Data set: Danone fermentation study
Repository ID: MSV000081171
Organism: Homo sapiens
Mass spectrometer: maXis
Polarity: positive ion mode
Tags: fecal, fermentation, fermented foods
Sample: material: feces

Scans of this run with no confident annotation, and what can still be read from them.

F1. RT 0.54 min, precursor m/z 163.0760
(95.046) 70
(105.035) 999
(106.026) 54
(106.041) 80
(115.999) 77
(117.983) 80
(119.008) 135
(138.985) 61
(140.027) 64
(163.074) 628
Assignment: The ion is C10H11O2+. This scan alone may not settle the call.

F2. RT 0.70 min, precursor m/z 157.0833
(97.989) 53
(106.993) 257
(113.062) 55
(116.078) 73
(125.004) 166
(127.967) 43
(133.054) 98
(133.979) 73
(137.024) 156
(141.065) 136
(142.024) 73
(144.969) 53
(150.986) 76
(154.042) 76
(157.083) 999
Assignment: Ion formula probably C6H14NaO3+. This spectrum alone may not be enough to confirm it.

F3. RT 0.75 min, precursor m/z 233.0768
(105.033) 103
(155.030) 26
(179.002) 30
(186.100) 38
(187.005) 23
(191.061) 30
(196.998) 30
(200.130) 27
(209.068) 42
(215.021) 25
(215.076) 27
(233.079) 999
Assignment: Ion formula probably C11H14NaO4+. Another ion of the same compound would help confirm this.

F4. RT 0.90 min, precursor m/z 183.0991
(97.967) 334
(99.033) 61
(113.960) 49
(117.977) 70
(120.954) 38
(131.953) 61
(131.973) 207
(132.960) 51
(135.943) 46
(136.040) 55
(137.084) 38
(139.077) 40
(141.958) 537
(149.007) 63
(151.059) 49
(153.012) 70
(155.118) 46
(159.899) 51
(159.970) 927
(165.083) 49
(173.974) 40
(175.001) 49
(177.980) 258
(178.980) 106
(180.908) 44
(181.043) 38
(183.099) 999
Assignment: Reads as inorganic or metal-containing ion. Estimated probability 0.80.

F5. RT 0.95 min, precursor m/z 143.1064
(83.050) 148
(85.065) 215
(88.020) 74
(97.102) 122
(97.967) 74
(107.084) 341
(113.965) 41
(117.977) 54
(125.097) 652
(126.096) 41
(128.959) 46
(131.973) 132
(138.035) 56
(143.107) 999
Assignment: The ion is C8H15O2+. This scan alone may not settle the call.

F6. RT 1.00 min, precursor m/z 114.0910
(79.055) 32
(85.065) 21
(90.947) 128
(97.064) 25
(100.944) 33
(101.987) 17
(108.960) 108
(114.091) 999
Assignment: Ion formula probably C6H12NO+.

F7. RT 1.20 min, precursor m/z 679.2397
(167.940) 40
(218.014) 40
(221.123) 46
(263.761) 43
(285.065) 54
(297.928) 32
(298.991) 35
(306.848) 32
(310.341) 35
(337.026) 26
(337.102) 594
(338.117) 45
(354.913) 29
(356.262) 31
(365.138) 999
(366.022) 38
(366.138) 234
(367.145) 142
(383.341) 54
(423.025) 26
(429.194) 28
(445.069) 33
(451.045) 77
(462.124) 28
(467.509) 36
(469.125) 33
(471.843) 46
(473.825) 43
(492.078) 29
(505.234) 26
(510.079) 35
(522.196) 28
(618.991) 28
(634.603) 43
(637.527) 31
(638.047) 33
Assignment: Ion formula probably C35H35N8O5S+. This scan alone may not settle the call. Estimated probability 0.66.
Candidates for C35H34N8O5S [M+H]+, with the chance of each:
[C-]#[N+]C(=Cc1cc2c(s1)-c1ccc(N(C)CCOC(=O)NCc3ccc(COc4nc(N)nc5nc[nH]c45)cc3)cc1C2(C)C)C(=O)OC (10%)
COC(=O)C(C#N)=Cc1cc2c(s1)-c1ccc(N(C)CCOC(=O)NCc3ccc(COc4nc(N)nc5nc[nH]c45)cc3)cc1C2(C)C (4%)
something else (86%)

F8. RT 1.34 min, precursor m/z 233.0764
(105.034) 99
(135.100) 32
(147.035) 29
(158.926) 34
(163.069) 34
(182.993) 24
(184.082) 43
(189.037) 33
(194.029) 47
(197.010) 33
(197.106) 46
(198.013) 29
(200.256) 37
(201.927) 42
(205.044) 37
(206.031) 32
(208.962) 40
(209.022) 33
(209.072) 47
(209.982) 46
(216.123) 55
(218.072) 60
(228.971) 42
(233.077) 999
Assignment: Precursor loses C2H4 to 205.044, H3PO4 to 135.100. No formula scored well. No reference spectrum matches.

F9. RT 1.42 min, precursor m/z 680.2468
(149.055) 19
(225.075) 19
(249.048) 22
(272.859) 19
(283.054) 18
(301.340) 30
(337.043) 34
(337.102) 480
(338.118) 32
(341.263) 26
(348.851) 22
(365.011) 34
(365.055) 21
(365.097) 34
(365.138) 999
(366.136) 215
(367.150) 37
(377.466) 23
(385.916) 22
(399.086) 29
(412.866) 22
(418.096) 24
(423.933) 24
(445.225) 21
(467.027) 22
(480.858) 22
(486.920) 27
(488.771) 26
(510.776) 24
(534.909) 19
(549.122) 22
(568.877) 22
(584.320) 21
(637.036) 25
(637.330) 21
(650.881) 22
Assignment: Ion formula probably C35H35N8O5S+. The selected precursor is its M+1 isotope peak. Estimated probability 0.69.

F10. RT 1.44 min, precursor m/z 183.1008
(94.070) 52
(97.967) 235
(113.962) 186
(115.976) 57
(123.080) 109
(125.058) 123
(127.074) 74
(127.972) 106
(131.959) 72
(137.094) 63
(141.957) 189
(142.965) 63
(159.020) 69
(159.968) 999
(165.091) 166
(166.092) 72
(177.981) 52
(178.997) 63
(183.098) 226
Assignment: The ion is C10H15O3+. This scan alone may not settle the call. Much of the strong signal is not assigned to this ion.

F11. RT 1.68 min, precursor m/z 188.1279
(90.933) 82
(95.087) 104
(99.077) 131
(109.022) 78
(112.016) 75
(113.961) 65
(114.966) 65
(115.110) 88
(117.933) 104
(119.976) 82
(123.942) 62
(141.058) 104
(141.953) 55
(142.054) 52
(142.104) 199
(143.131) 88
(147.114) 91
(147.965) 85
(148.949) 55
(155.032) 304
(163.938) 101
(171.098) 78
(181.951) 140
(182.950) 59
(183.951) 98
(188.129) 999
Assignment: Ion formula probably C9H18NO3+.

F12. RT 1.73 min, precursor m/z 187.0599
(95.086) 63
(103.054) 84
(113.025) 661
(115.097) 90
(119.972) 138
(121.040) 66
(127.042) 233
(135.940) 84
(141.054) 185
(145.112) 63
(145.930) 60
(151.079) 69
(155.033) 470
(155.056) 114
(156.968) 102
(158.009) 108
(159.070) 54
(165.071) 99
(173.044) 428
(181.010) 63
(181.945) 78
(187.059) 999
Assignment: Likely formula C8H10O5 ([M+H]+, ion C8H11O5+).

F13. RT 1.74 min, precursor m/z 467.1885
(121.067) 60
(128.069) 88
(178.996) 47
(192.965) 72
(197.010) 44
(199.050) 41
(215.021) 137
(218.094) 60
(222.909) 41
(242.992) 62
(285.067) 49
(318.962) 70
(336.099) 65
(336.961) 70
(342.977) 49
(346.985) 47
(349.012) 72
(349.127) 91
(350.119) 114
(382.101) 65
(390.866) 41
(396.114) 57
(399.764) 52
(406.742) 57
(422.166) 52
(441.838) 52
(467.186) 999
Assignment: Ion formula probably C21H32NaO10+. This scan alone may not settle the call.

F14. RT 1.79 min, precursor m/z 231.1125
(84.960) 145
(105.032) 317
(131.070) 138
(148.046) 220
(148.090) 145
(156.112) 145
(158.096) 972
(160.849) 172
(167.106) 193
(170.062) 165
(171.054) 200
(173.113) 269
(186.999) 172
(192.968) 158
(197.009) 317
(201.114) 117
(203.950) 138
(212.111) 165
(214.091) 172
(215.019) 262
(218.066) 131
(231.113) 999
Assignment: Likely formula C13H14N2O2 ([M+H]+, ion C13H15N2O2+).

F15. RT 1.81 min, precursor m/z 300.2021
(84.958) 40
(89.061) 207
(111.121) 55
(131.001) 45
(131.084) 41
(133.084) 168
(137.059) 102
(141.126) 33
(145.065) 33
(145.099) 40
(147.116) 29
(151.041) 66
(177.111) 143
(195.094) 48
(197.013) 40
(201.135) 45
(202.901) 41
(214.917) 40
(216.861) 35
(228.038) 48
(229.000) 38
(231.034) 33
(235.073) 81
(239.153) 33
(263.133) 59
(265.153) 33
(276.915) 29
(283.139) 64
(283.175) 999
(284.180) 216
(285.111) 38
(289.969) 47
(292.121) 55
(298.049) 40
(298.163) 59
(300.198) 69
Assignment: [M+NH4]+ of C12H26O7; best candidate, uncertain: Hexaethylene glycol, OCCOCCOCCOCCOCCOCCO. This scan alone may not settle the call. Estimated probability 0.54.
Peak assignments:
m/z 137.059 C8H9O2+
m/z 283.175 C12H27O7+ (loss of NH3)
m/z 300.198 precursor
Candidates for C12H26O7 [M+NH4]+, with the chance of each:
Hexaethylene glycol, OCCOCCOCCOCCOCCOCCO (54%)
something else (46%)

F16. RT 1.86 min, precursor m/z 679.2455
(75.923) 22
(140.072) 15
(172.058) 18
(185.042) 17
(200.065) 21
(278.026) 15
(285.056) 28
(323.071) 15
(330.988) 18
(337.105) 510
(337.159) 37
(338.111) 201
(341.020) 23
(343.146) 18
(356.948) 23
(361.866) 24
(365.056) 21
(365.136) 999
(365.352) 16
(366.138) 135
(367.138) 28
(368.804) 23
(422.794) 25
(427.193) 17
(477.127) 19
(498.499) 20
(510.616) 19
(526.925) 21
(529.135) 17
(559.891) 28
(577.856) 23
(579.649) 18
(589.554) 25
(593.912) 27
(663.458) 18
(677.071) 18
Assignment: Ion formula probably C35H35N8O5S+. This scan alone may not settle the call. Estimated probability 0.70.
Candidates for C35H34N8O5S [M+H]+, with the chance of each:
[C-]#[N+]C(=Cc1cc2c(s1)-c1ccc(N(C)CCOC(=O)NCc3ccc(COc4nc(N)nc5nc[nH]c45)cc3)cc1C2(C)C)C(=O)OC (19%)
COC(=O)C(C#N)=Cc1cc2c(s1)-c1ccc(N(C)CCOC(=O)NCc3ccc(COc4nc(N)nc5nc[nH]c45)cc3)cc1C2(C)C (10%)
something else (71%)
